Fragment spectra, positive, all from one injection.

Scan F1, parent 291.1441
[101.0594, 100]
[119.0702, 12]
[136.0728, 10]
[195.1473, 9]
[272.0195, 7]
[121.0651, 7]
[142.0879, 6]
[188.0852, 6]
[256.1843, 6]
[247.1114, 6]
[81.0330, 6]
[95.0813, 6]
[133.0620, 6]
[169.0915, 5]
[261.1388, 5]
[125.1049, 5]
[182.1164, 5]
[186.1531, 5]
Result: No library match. Candidate ion formulas, none certain: C13H23O7+, score 0.27. Small ions: 119.0702 C5H11O3+, 101.0594 C5H9O2+. RT 3.0 min.

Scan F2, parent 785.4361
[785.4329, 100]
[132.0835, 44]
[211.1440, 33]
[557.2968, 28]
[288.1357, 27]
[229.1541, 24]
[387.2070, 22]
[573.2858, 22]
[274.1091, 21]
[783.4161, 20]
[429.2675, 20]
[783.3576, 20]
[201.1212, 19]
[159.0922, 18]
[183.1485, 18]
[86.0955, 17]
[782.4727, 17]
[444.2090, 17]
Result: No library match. No confident formula. Small ions: 159.0922 C10H11N2+. Often a marker: 159.0922 (tryptophan immonium); isomers are possible. RT 3.1 min.

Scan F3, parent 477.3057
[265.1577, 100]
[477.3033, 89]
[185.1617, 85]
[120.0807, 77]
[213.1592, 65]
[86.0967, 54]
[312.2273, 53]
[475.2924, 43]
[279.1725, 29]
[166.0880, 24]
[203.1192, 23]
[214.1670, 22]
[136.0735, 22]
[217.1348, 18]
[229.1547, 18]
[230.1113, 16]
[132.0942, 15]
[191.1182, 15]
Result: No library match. No confident formula. Small ions: 120.0807 C8H10N+, 86.0967 C5H12N+. Often a marker: 120.0807 (phenylalanine immonium), 86.0967 (leucine or isoleucine immonium); isomers are possible. RT 3.1 min.

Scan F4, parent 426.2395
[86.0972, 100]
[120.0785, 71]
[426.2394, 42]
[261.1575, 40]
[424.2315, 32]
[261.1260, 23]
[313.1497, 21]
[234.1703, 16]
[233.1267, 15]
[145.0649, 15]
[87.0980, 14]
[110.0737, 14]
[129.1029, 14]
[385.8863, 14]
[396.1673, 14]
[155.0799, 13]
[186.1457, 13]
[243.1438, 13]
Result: Tentative composition C24H32N3O4+. RT 3.2 min.

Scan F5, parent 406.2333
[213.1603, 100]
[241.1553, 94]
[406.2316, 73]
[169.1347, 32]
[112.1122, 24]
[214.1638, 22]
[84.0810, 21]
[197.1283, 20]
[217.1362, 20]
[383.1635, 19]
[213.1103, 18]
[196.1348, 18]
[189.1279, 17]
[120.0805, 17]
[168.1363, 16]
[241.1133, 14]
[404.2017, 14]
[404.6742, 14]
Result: Likely formula C21H31N3O5 ([M+H]+, ion C21H32N3O5+). Likely class: Carboxylic acids and derivatives. Confidence 0.86. RT 3.2 min.
Fragment ions: 84.0810: C5H10N+; 112.1122: C7H14N+; 120.0805: C8H10N+; 189.1279: C13H17O+; 197.1283: C10H17N2O2+; 213.1103: C9H15N3O3+•; 213.1603: C11H21N2O2+ loss of C10H11NO3; 241.1553: C12H21N2O3+ loss of C9H11NO2; 406.2316: C21H32N3O5+ precursor

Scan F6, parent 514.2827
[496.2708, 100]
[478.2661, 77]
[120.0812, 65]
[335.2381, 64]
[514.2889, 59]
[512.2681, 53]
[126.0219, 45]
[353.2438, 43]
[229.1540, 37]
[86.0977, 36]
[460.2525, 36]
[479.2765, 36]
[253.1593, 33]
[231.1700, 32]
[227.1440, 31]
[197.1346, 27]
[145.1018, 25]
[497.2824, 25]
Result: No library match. No confident formula. Neutral losses: H2O to 496.2708, 3 H2O to 460.2525. Small ions: 120.0812 C8H10N+. Often a marker: 120.0812 (phenylalanine immonium); isomers are possible. RT 3.3 min.

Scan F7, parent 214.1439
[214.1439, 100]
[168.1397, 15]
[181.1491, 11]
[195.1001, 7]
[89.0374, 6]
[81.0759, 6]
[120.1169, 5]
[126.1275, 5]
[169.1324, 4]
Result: Tentative composition C11H20NO3+. RT 3.6 min.

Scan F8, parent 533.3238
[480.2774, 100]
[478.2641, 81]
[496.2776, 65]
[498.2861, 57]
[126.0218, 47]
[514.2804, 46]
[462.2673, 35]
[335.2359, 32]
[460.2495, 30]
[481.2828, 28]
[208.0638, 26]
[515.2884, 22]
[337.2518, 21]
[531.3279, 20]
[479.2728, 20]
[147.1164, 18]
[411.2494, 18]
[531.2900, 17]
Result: Tentative composition C26H49N2O7S+. Another ion of the same compound would help confirm this. Confidence 0.74. RT 3.7 min.
Fragment ions: 126.0218: C2H8NO3S+; 147.1164: C11H15+; 208.0638: C7H14NO4S+; 411.2494: C21H35N2O6+ loss of C5H14OS; 460.2495: C23H40O7S+•; 462.2673: C26H40NO4S+ loss of H9NO3; 480.2774: C26H42NO5S+ loss of 2 H2O + NH3; 498.2861: C26H44NO6S+ loss of H2O + NH3

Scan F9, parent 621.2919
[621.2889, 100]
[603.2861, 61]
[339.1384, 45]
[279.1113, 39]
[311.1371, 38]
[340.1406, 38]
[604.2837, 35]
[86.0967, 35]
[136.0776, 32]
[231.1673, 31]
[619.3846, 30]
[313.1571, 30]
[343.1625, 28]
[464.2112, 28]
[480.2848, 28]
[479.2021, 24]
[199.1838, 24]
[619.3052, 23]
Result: Ion formula C33H41N4O8+; adduct and structure open. This scan alone may not settle the call. RT 3.7 min.

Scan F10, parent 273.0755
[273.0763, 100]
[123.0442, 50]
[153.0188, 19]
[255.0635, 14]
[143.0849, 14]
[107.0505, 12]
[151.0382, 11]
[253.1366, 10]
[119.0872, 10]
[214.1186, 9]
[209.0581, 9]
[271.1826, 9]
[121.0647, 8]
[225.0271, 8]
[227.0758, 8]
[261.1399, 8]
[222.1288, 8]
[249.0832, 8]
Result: Ion formula C15H13O5+; adduct and structure open. RT 3.7 min.

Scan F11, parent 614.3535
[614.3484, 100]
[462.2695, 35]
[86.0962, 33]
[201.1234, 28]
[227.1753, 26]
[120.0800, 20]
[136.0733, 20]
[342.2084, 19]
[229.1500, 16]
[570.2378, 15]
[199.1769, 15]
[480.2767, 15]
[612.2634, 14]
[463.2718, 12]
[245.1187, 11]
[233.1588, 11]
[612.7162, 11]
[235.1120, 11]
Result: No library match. No confident formula. Small ions: 120.0800 C8H10N+, 86.0962 C5H12N+. Often a marker: 120.0800 (phenylalanine immonium), 86.0962 (leucine or isoleucine immonium); isomers are possible. RT 3.8 min.

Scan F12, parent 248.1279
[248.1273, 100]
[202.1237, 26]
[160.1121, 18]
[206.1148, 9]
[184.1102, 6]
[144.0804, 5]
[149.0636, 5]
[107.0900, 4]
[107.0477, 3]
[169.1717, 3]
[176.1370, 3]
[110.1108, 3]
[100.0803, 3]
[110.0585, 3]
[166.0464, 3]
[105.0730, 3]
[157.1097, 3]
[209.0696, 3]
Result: Likely formula C14H17NO3 ([M+H]+, ion C14H18NO3+). RT 3.8 min.

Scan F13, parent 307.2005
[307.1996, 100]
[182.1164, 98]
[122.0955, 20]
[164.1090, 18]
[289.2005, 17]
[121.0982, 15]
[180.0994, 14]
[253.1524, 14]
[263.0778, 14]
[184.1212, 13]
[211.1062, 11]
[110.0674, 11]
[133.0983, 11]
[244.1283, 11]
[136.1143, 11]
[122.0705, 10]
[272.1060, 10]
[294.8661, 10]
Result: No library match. No confident formula. RT 4.0 min.

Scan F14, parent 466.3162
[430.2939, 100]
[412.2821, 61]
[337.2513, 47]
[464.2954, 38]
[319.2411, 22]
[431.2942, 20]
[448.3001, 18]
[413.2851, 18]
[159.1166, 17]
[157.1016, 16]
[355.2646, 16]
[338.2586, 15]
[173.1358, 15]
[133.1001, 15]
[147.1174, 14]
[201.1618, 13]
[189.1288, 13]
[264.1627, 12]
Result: Ion formula C26H44NO6+; adduct and structure open. Likely class: Steroids and steroid derivatives. Confidence 1.00. RT 4.0 min.
Chance of each structure for C26H43NO6 [M+H]+: glycohyocholic acid, CC(CCC(=O)NCC(=O)O)C1CCC2C3C(O)C(O)C4CC(O)CCC4(C)C3CCC12C 14%; CC(CCC(=O)NCC(=O)O)C1CCC2C3(O)CCC4CC(O)CCC4(C)C3CC(O)C12C 6%; other 80%
Fragment ions: 133.1001: C10H13+; 147.1174: C11H15+; 157.1016: C12H13+; 159.1166: C12H15+; 319.2411: C24H31+ loss of C2H13NO6; 337.2513: C24H33O+ loss of C2H11NO5; 412.2821: C23H40O6+•; 430.2939: C26H40NO4+ loss of 2 H2O

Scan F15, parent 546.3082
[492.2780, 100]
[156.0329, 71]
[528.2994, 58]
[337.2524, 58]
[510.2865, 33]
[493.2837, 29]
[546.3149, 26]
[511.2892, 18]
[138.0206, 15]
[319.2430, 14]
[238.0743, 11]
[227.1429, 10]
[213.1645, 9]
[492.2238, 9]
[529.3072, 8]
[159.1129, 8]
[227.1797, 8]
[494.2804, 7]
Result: [M+H]+ of C27H47NO8S; a weak lead is CC(CCC(=O)NC(CO)CS(=O)(=O)O)C1CCC2C3C(O)CC4CC(O)CCC4(C)C3CC(O)C12C or something close to it. Likely class: Steroids and steroid derivatives. Confidence 0.51. RT 4.1 min.
Chance of each structure for C27H47NO8S [M+H]+: CC(CCC(=O)NC(CO)CS(=O)(=O)O)C1CCC2C3C(O)CC4CC(O)CCC4(C)C3CC(O)C12C 39%; CC(CCC(=O)NCC(O)CS(=O)(=O)O)C1CCC2C3C(O)CC4CC(O)CCC4(C)C3CC(O)C12C (in silico) 6%; other 55%
Fragment ions: 156.0329: C3H10NO4S+; 213.1645: C16H21+; 227.1429: C16H19O+; 227.1797: C17H23+; 238.0743: C8H16NO5S+; 319.2430: C24H31+; 337.2524: C24H33O+; 492.2780: C27H42NO5S+ loss of 3 H2O; 510.2865: C27H44NO6S+ loss of 2 H2O; 528.2994: C27H46NO7S+ loss of H2O; 546.3149: C27H48NO8S+ precursor

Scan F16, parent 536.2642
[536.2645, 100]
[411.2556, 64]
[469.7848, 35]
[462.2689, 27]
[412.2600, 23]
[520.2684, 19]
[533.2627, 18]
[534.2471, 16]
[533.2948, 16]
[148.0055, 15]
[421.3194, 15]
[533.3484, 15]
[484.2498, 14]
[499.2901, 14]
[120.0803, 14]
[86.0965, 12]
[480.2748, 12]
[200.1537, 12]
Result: Likely formula C26H43NO7S ([M+Na]+, ion C26H43NNaO7S+). RT 4.1 min.

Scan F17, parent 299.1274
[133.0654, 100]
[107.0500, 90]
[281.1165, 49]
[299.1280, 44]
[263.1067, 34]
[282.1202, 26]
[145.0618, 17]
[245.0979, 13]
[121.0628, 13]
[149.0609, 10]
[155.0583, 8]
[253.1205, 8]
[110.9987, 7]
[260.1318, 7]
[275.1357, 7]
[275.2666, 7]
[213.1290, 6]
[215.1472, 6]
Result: [M+H]+ of C18H18O4; a weak lead is Enterolactone, O=C1OCC(Cc2cccc(O)c2)C1Cc1cccc(O)c1 or something close to it. This scan alone may not settle the call. Confidence 0.64. RT 4.1 min.
Chance of each structure for C18H18O4 [M+H]+: Enterolactone, O=C1OCC(Cc2cccc(O)c2)C1Cc1cccc(O)c1 31%; 3,4-bis[(4-hydroxyphenyl)methyl]oxolan-2-one, O=C1OCC(Cc2ccc(O)cc2)C1Cc1ccc(O)cc1 8%; other 61%
Fragment ions: 107.0500: C7H7O+ loss of C11H12O3; 133.0654: C9H9O+ loss of C9H10O3; 263.1067: C18H15O2+ loss of 2 H2O; 281.1165: C18H17O3+ loss of H2O; 299.1280: C18H19O4+ precursor

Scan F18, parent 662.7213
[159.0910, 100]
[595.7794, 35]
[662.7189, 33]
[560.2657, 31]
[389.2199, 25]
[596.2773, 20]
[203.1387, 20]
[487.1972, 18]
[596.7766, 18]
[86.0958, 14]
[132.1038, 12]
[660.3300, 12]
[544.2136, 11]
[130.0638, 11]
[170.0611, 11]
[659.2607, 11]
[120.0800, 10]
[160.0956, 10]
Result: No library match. No confident formula. Small ions: 159.0910 C10H11N2+, 86.0958 C5H12N+. Often a marker: 159.0910 (tryptophan immonium); isomers are possible. RT 4.1 min.

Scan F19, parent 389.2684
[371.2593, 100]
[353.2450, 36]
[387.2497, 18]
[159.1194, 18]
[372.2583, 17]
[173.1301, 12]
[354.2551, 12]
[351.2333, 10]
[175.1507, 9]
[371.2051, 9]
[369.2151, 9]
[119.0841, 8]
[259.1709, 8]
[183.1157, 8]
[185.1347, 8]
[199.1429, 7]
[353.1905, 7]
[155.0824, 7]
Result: Ion formula C24H37O4+; adduct and structure open. Possibly formed in the source. RT 4.2 min.

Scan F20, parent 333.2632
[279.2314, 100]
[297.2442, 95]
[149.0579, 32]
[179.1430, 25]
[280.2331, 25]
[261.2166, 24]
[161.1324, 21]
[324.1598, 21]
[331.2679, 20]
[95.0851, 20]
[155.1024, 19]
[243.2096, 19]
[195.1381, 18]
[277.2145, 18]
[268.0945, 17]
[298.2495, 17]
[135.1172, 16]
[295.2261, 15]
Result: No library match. No confident formula. Neutral losses: 3 H2O to 279.2314. Small ions: 135.1172 C10H15+, 95.0851 C7H11+. RT 4.5 min.

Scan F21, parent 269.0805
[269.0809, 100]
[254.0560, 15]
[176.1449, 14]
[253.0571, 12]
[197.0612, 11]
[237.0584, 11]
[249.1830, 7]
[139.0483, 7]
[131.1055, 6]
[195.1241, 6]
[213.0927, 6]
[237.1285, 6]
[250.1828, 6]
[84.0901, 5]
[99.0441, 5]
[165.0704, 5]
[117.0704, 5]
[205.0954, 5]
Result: Likely formula C16H12O4 ([M+H]+, ion C16H13O4+). RT 4.6 min.

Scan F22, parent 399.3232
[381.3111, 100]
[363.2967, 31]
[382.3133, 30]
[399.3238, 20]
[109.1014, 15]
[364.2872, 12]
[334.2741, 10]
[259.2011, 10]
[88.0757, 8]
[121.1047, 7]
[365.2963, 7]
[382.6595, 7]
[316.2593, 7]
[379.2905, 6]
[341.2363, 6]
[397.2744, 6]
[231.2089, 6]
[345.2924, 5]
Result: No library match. No confident formula. Neutral losses: H2O + NH3 to 364.2872. Small ions: 109.1014 C8H13+, 88.0757 C4H10NO+. RT 4.7 min.

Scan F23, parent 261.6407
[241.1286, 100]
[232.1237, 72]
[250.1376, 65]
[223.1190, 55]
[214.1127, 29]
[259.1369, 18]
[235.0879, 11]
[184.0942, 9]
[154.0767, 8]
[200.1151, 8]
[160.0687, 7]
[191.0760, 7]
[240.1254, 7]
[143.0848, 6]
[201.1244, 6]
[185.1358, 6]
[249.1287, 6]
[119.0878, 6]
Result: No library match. No confident formula. RT 4.8 min.

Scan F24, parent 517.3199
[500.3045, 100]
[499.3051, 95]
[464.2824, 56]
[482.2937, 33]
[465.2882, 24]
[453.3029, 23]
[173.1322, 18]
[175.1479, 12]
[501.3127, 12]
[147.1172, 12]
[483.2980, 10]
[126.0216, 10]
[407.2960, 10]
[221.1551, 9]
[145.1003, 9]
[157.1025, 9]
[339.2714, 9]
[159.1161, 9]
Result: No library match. No confident formula. Neutral losses: CH2O2 + H2O to 453.3029. Small ions: 173.1322 C13H17+, 159.1161 C12H15+, 147.1172 C11H15+. RT 5.0 min.

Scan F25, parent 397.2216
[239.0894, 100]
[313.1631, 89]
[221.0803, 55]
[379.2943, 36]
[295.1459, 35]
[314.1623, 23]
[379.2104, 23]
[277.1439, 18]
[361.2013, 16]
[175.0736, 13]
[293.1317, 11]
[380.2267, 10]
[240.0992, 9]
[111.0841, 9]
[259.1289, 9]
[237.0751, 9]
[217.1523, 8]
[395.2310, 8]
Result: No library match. No confident formula. Neutral losses: H2O to 379.2104, 2 H2O to 361.2013. RT 5.0 min.

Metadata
Organism or sample type: Mus musculus
Acquired on: Bruker impact HD (Q-TOF)
Study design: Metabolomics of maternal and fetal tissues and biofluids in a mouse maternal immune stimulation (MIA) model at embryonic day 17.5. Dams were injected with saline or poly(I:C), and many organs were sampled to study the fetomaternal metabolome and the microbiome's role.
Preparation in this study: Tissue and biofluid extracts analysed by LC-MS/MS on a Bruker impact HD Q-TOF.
Sample metadata: treatment: saline (vehicle control); time: embryonic day 17.5
Project: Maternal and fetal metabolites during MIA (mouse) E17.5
